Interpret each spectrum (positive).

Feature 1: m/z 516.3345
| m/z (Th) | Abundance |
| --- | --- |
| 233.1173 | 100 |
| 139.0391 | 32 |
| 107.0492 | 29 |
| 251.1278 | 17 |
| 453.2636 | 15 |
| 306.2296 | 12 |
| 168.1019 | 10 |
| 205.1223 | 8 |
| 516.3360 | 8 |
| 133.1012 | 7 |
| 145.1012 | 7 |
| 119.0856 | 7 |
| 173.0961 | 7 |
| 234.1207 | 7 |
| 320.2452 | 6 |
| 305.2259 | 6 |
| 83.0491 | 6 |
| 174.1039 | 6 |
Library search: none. Formula: undetermined. Small ions: 145.1012 C11H13+, 139.0391 C7H7O3+, 119.0856 C9H11+, 107.0492 C7H7O+, 83.0491 C5H7O+. Eluted at 414 s.

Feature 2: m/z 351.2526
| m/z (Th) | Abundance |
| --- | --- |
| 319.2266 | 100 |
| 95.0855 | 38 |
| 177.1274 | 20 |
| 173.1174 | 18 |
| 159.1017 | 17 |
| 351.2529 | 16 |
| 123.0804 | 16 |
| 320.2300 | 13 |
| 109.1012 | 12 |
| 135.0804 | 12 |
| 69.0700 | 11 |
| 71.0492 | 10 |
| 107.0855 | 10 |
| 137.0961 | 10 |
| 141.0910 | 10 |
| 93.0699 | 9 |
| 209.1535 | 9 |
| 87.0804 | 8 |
Likely formula C21H34O4 ([M+H]+, ion C21H35O4+). Confidence 0.81. Eluted at 414 s.
Peak formulas, by exact mass: 351.2529 C21H35O4+ precursor | 319.2266 C20H31O3+ | 209.1535 C13H21O2+ | 177.1274 C12H17O+ | 173.1174 C9H17O3+ | 159.1017 C8H15O3+ | 141.0910 C8H13O2+ | 137.0961 C9H13O+ | 135.0804 C9H11O+ | 123.0804 C8H11O+ | 109.1012 C8H13+ | 107.0855 C8H11+ | 95.0855 C7H11+ | 93.0699 C7H9+ | 87.0804 C5H11O+ | 71.0492 C4H7O+ | 69.0700 C5H9+

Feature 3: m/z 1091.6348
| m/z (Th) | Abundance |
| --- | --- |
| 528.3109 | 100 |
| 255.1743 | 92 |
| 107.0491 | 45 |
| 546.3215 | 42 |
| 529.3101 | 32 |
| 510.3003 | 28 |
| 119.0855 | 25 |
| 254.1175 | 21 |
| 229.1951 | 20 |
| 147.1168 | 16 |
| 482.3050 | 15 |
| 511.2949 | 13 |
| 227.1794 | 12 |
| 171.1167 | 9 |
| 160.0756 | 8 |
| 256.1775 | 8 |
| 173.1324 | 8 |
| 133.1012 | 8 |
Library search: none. Formula: undetermined. Small ions: 173.1324 C13H17+, 171.1167 C13H15+, 119.0855 C9H11+, 107.0491 C7H7O+. Eluted at 414 s.

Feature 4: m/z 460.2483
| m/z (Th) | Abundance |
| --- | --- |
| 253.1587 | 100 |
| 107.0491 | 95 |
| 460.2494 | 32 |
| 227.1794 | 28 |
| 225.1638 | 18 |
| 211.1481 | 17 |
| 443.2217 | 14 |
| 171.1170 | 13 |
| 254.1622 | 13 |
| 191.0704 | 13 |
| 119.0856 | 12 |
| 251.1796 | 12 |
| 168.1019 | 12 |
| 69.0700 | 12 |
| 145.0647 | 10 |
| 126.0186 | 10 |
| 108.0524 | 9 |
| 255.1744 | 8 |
Likely formula C29H33NO4 ([M+H]+, ion C29H34NO4+). Confidence 0.85. Eluted at 414 s.
Peak formulas, by exact mass: 460.2494 C29H34NO4+ precursor | 443.2217 C29H31O4+ | 255.1744 C18H23O+ | 253.1587 C18H21O+ | 251.1796 C19H23+ | 227.1794 C17H23+ | 225.1638 C17H21+ | 211.1481 C16H19+ | 191.0704 C11H11O3+ | 171.1170 C13H15+ | 168.1019 C9H14NO2+ | 145.0647 C10H9O+ | 126.0186 C5H4NO3+ | 119.0856 C9H11+ | 107.0491 C7H7O+ | 69.0700 C5H9+

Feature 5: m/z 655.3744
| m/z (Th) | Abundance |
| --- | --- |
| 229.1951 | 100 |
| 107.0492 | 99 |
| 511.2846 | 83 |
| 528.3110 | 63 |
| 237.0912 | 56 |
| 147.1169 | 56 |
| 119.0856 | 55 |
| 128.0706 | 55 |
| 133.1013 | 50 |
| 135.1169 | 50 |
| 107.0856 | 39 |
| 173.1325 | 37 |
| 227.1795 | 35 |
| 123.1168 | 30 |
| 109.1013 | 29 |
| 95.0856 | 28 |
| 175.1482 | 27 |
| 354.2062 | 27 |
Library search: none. Formula candidates: C40H51N2O6+ (100% of fragment height). If right, neutral C40H50N2O6, [M+H]+. Under C40H51N2O6+: fragment formulas: 528.3110 C34H42NO4+, 511.2846 C34H39O4+, 354.2062 C22H28NO3+, 237.0912 C16H13O2+, 229.1951 C17H25+, 227.1795 C17H23+, 175.1482 C13H19+, 173.1325 C13H17+, 128.0706 C6H10NO2+, 123.1168 C9H15+, 119.0856 C9H11+, 109.1013 C8H13+, 107.0856 C8H11+, 107.0492 C7H7O+, 95.0856 C7H11+. Eluted at 415 s.

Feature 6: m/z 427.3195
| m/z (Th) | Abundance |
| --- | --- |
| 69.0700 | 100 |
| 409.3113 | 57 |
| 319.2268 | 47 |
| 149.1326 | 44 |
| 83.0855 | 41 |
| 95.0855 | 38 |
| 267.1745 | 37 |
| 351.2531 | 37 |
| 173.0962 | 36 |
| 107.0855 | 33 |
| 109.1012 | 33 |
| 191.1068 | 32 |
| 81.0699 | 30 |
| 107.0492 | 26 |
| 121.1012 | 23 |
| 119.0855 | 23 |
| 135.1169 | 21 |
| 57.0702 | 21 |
Best ion formula, uncertain: C28H43O3+. A better scan would help confirm this. Confidence 0.80. Eluted at 416 s.
Peak formulas, by exact mass: 409.3113 C28H41O2+ | 319.2268 C20H31O3+ | 267.1745 C19H23O+ | 191.1068 C12H15O2+ | 173.0962 C12H13O+ | 149.1326 C11H17+ | 119.0855 C9H11+ | 109.1012 C8H13+ | 107.0855 C8H11+ | 107.0492 C7H7O+ | 95.0855 C7H11+ | 83.0855 C6H11+ | 81.0699 C6H9+ | 69.0700 C5H9+ | 57.0702 C4H9+

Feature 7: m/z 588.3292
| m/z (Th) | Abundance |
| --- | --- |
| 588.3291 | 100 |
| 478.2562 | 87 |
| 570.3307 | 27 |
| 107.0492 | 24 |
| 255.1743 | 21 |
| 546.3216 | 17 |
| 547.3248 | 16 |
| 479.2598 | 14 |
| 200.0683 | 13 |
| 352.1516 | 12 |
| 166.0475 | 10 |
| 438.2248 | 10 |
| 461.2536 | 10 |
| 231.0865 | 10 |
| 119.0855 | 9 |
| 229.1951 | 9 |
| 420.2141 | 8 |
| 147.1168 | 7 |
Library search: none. Formula: undetermined. Small ions: 119.0855 C9H11+, 107.0492 C7H7O+. Eluted at 417 s.

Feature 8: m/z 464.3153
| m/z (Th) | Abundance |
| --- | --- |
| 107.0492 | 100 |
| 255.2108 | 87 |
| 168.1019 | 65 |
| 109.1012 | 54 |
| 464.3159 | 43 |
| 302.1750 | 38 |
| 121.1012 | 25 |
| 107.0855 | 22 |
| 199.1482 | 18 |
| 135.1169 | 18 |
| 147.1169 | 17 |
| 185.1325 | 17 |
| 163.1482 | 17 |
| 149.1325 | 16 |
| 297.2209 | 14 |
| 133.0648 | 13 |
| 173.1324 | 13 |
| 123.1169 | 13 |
Best ion formula, uncertain: C30H42NO3+. Confidence 0.76. Eluted at 417 s.
Peak formulas, by exact mass: 464.3159 C30H42NO3+ precursor | 302.1750 C18H24NO3+ | 297.2209 C21H29O+ | 255.2108 C19H27+ | 199.1482 C15H19+ | 185.1325 C14H17+ | 173.1324 C13H17+ | 168.1019 C9H14NO2+ | 163.1482 C12H19+ | 149.1325 C11H17+ | 133.0648 C9H9O+ | 123.1169 C9H15+ | 109.1012 C8H13+ | 107.0855 C8H11+ | 107.0492 C7H7O+

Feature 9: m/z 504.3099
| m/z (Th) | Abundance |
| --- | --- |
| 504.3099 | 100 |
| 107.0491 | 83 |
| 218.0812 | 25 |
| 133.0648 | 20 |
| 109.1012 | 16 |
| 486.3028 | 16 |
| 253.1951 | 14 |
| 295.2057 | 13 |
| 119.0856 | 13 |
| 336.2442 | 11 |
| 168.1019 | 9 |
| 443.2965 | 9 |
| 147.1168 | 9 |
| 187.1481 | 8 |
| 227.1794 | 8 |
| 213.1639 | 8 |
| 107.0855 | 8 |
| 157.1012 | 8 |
Best ion formula, uncertain: C30H43NNaO4+. This ion alone may not settle the call. Confidence 0.79. Eluted at 418 s.
Peak formulas, by exact mass: 504.3099 C30H43NNaO4+ precursor | 336.2442 C24H32O+• | 295.2057 C21H27O+ | 253.1951 C19H25+ | 227.1794 C17H23+ | 218.0812 C12H12NO3+ | 213.1639 C16H21+ | 187.1481 C14H19+ | 168.1019 C9H14NO2+ | 157.1012 C12H13+ | 133.0648 C9H9O+ | 119.0856 C9H11+ | 109.1012 C8H13+ | 107.0855 C8H11+ | 107.0491 C7H7O+

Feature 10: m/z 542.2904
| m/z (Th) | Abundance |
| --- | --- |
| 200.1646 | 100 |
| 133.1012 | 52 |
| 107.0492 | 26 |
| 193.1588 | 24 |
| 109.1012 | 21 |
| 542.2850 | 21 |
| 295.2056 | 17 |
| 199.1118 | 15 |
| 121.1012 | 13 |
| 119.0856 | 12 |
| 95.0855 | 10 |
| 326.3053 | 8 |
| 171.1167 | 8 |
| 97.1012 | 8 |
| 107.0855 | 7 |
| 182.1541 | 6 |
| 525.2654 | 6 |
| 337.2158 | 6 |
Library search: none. Formula candidates: C34H40NO5+ (96% of fragment height). Under C34H40NO5+: fragment formulas: 525.2654 C34H37O5+, 337.2158 C23H29O2+, 295.2056 C21H27O+, 200.1646 C11H22NO2+, 199.1118 C14H15O+, 193.1588 C13H21O+, 182.1541 C11H20NO+, 171.1167 C13H15+, 119.0856 C9H11+, 109.1012 C8H13+, 107.0855 C8H11+, 107.0492 C7H7O+, 97.1012 C7H13+, 95.0855 C7H11+. Eluted at 419 s.

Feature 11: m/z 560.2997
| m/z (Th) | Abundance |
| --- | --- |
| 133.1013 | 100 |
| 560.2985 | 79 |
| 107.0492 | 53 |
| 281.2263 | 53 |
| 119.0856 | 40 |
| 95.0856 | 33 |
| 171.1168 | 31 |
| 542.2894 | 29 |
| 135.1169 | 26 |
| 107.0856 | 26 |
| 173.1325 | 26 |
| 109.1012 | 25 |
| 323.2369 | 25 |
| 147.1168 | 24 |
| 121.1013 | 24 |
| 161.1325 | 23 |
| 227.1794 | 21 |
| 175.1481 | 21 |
Best ion formula, uncertain: C34H42NO6+. Confidence 0.51. Eluted at 419 s.
Peak formulas, by exact mass: 560.2985 C34H42NO6+ precursor | 542.2894 C34H40NO5+ | 323.2369 C23H31O+ | 281.2263 C21H29+ | 227.1794 C17H23+ | 175.1481 C13H19+ | 173.1325 C13H17+ | 171.1168 C13H15+ | 161.1325 C12H17+ | 119.0856 C9H11+ | 109.1012 C8H13+ | 107.0856 C8H11+ | 107.0492 C7H7O+ | 95.0856 C7H11+

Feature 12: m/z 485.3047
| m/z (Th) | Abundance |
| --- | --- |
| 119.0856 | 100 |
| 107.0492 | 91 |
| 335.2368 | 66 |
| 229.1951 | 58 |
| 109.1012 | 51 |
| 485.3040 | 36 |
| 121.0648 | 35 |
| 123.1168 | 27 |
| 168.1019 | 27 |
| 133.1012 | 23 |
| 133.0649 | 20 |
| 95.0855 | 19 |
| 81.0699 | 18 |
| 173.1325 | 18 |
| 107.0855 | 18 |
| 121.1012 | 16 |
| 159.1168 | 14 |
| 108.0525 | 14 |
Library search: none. Formula candidates: C33H41O3+ (92% of fragment height); C25H45N2O5S+ (100% of fragment height). If right, neutral C33H40O3, [M+H]+. Under C33H41O3+: fragment formulas: 335.2368 C24H31O+, 229.1951 C17H25+, 173.1325 C13H17+, 159.1168 C12H15+, 133.0649 C9H9O+, 123.1168 C9H15+, 121.0648 C8H9O+, 119.0856 C9H11+, 109.1012 C8H13+, 107.0855 C8H11+, 107.0492 C7H7O+, 95.0855 C7H11+, 81.0699 C6H9+. Eluted at 420 s.

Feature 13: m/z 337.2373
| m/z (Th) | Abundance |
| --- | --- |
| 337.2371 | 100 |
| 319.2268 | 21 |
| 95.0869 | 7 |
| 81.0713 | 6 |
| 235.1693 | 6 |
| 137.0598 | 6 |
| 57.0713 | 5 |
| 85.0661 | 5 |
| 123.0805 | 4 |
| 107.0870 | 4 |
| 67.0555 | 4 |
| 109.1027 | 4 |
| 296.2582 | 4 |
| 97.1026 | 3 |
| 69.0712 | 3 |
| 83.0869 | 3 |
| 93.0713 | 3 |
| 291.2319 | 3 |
The ion is C20H33O4+. A better scan would help confirm this. Eluted at 420 s.

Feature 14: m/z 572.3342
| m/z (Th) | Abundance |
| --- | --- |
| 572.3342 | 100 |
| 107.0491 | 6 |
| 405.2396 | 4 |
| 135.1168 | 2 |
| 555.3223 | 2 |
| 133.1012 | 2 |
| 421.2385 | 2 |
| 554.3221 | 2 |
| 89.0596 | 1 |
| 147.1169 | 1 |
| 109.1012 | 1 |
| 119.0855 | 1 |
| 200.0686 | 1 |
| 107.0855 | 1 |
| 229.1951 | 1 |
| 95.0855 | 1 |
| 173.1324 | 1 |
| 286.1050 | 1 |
Best ion formula, uncertain: C29H51NO8P+. Confidence 0.57. Eluted at 421 s.
Peak formulas, by exact mass: 572.3342 C29H51NO8P+ precursor | 421.2385 C27H33O4+ | 405.2396 C20H38O6P+ | 286.1050 C9H21NO7P+ | 229.1951 C17H25+ | 200.0686 C5H15NO5P+ | 173.1324 C13H17+ | 119.0855 C9H11+ | 109.1012 C8H13+ | 107.0855 C8H11+ | 107.0491 C7H7O+ | 95.0855 C7H11+
Candidates for C29H50NO8P [M+H]+, with the chance of each: CC(CCNC(=O)CCC(CP(=O)(O)O)C(=O)O)C1CCC2C3CCC4CC(O)CCC4(C)C3CC(O)C12C 14% | CC(CCNC(=O)CCC(CP(=O)(O)O)C(=O)O)C1CCC2C3C(O)CC4CC(O)CCC4(C)C3CCC12C 3% | not listed 83%

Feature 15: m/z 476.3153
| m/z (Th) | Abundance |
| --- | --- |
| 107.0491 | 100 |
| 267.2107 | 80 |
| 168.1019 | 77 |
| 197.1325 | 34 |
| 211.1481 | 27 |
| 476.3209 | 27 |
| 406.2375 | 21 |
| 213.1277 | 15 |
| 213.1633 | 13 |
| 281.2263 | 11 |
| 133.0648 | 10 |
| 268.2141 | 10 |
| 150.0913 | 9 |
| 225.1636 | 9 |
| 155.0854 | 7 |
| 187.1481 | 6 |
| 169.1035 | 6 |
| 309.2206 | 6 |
Best ion formula, uncertain: C31H42NO3+. This ion alone may not settle the call. Confidence 0.74. Eluted at 423 s.
Peak formulas, by exact mass: 476.3209 C31H42NO3+ precursor | 406.2375 C26H32NO3+ | 309.2206 C22H29O+ | 281.2263 C21H29+ | 267.2107 C20H27+ | 225.1636 C17H21+ | 213.1633 C16H21+ | 213.1277 C15H17O+ | 211.1481 C16H19+ | 197.1325 C15H17+ | 187.1481 C14H19+ | 168.1019 C9H14NO2+ | 155.0854 C12H11+ | 150.0913 C9H12NO+ | 133.0648 C9H9O+ | 107.0491 C7H7O+

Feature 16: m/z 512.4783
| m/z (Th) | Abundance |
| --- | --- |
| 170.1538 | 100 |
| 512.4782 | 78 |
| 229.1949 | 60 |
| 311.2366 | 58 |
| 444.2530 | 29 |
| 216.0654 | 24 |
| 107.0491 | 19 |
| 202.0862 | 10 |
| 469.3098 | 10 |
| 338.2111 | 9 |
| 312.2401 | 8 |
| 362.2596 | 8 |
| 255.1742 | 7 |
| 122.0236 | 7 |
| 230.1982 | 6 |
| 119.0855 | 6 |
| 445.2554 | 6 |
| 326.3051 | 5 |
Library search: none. Formula: undetermined. Small ions: 170.1538 C10H20NO+, 119.0855 C9H11+, 107.0491 C7H7O+. Eluted at 423 s.

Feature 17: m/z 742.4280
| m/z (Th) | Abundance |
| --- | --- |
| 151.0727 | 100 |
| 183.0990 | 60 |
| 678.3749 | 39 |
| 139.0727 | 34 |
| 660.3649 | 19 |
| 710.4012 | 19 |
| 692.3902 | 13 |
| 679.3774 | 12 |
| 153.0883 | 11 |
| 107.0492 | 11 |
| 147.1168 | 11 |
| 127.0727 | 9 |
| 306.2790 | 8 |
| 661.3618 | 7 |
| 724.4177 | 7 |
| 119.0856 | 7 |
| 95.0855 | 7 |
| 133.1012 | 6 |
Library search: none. Formula candidates: C43H61NNaO8+ (93% of fragment height). Precursor loses CH4O to 710.4012. Small ions: 119.0856 C9H11+, 107.0492 C7H7O+, 95.0855 C7H11+. Eluted at 423 s.

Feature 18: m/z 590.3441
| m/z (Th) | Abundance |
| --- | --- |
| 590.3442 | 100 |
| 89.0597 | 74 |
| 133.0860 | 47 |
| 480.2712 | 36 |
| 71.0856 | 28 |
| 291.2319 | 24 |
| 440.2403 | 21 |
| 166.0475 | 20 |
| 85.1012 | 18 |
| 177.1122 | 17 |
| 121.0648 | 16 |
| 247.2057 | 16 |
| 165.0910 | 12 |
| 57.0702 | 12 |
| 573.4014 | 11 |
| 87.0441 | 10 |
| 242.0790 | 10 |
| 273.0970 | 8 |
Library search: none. Formula candidates: C29H53NO9P+ (93% of fragment height); C31H48N3O8+ (93% of fragment height). If right, neutral C29H52NO9P, [M+H]+. Under C29H53NO9P+: assigned ions: 480.2712 C22H43NO8P+, 440.2403 C19H39NO8P+, 291.2319 C19H31O2+, 247.2057 C17H27O+, 242.0790 C7H17NO6P+, 177.1122 C8H17O4+, 165.0910 C10H13O2+, 121.0648 C8H9O+, 89.0597 C4H9O2+, 87.0441 C4H7O2+, 85.1012 C6H13+, 71.0856 C5H11+, 57.0702 C4H9+. Eluted at 425 s.

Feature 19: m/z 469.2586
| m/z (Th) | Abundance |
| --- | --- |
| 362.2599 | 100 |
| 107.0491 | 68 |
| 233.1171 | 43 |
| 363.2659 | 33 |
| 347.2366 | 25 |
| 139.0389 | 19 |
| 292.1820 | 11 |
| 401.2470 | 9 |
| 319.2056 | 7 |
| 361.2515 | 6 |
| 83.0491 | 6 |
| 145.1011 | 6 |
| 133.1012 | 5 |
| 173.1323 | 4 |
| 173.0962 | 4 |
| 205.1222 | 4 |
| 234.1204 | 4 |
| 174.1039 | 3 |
Best ion formula, uncertain: C28H37O6+. Confidence 0.76. Eluted at 425 s.
Peak formulas, by exact mass: 362.2599 C26H34O+• | 361.2515 C26H33O+ | 347.2366 C25H31O+ | 319.2056 C23H27O+ | 292.1820 C21H24O+• | 233.1171 C14H17O3+ | 205.1222 C13H17O2+ | 173.1323 C13H17+ | 173.0962 C12H13O+ | 145.1011 C11H13+ | 139.0389 C7H7O3+ | 107.0491 C7H7O+ | 83.0491 C5H7O+

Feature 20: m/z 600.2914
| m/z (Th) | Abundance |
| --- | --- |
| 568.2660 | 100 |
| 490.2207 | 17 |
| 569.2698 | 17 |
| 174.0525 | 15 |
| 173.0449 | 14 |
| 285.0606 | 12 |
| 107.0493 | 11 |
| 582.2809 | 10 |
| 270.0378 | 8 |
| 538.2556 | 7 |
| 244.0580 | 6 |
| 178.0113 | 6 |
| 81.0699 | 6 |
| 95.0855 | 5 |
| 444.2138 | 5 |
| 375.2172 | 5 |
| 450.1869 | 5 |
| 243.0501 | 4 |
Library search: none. Formula candidates: C31H42N3O9+ (94% of fragment height); C29H47NO10P+ (90% of fragment height). If right, neutral C31H41N3O9, [M+H]+. Under C31H42N3O9+: assigned ions: 582.2809 C31H40N3O8+, 568.2660 C30H38N3O8+, 538.2556 C29H36N3O7+, 450.1869 C21H28N3O8+, 444.2138 C23H30N3O6+, 375.2172 C22H31O5+, 285.0606 C12H13O8+, 243.0501 C10H11O7+, 173.0449 C7H9O5+, 107.0493 C7H7O+, 95.0855 C7H11+, 81.0699 C6H9+. Precursor loses H2O to 582.2809, CH4O to 568.2660. Eluted at 425 s.

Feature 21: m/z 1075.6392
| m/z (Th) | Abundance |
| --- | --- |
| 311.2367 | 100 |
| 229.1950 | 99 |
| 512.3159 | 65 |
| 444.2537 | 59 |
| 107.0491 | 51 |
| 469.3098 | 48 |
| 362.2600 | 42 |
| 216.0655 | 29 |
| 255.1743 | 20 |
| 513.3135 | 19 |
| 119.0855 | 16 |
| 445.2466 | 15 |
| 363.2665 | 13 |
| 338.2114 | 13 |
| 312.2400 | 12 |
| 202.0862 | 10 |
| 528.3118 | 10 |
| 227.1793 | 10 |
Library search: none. Formula: undetermined. Small ions: 119.0855 C9H11+, 107.0491 C7H7O+. Eluted at 426 s.

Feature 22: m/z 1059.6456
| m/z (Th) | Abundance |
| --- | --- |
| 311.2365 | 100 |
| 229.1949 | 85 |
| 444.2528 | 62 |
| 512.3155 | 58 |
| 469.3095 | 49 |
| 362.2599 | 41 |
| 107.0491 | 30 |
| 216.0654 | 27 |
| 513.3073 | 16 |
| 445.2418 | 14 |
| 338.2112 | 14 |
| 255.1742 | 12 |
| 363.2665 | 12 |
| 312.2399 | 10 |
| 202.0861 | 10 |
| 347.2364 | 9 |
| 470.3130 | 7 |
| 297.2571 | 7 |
Best ion formula, uncertain: C68H87N2O8+. This ion alone may not settle the call. Confidence 0.89. Eluted at 426 s.
Peak formulas, by exact mass: 513.3073 C30H43NO6+• | 512.3155 C34H42NO3+ | 469.3095 C33H41O2+ | 444.2528 C29H34NO3+ | 362.2599 C26H34O+• | 347.2364 C25H31O+ | 338.2112 C22H28NO2+ | 311.2365 C22H31O+ | 297.2571 C22H33+ | 255.1742 C18H23O+ | 229.1949 C17H25+ | 216.0654 C12H10NO3+ | 202.0861 C12H12NO2+ | 107.0491 C7H7O+

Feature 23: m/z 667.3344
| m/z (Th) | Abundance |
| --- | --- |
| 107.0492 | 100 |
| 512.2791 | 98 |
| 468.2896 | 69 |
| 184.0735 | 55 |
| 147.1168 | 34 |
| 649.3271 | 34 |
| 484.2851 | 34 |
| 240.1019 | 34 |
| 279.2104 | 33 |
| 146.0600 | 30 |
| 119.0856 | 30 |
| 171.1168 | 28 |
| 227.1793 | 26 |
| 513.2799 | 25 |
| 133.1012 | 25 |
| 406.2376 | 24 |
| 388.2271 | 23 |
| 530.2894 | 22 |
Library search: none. Formula: undetermined. Small ions: 171.1168 C13H15+, 119.0856 C9H11+, 107.0492 C7H7O+. Eluted at 426 s.

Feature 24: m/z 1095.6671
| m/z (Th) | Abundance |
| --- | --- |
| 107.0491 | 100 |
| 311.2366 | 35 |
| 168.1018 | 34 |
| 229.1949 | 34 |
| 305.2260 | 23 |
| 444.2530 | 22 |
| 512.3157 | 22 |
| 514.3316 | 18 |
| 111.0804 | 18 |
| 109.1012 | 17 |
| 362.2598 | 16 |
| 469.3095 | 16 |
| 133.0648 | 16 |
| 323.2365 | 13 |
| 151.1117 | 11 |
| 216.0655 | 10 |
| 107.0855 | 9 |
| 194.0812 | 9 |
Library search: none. Formula: undetermined. Small ions: 151.1117 C10H15O+, 111.0804 C7H11O+, 109.1012 C8H13+, 107.0855 C8H11+, 107.0491 C7H7O+. Eluted at 426 s.

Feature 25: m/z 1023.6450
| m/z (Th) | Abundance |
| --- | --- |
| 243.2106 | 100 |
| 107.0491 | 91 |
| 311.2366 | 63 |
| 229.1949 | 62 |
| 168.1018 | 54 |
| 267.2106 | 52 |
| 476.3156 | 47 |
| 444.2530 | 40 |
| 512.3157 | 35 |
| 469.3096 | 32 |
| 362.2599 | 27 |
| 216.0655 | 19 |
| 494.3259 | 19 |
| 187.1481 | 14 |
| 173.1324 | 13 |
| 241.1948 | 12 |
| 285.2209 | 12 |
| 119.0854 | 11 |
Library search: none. Formula: undetermined. Small ions: 173.1324 C13H17+, 119.0854 C9H11+, 107.0491 C7H7O+. Eluted at 427 s.

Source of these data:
Organism or sample type: Alternaria
Acquired on: Q Exactive
Preparation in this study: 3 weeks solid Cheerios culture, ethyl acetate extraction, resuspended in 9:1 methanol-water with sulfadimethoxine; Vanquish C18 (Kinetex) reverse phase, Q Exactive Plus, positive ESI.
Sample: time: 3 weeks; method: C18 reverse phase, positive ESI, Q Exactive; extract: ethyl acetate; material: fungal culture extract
Dataset: Chemical and Genetic Fungal Diversity
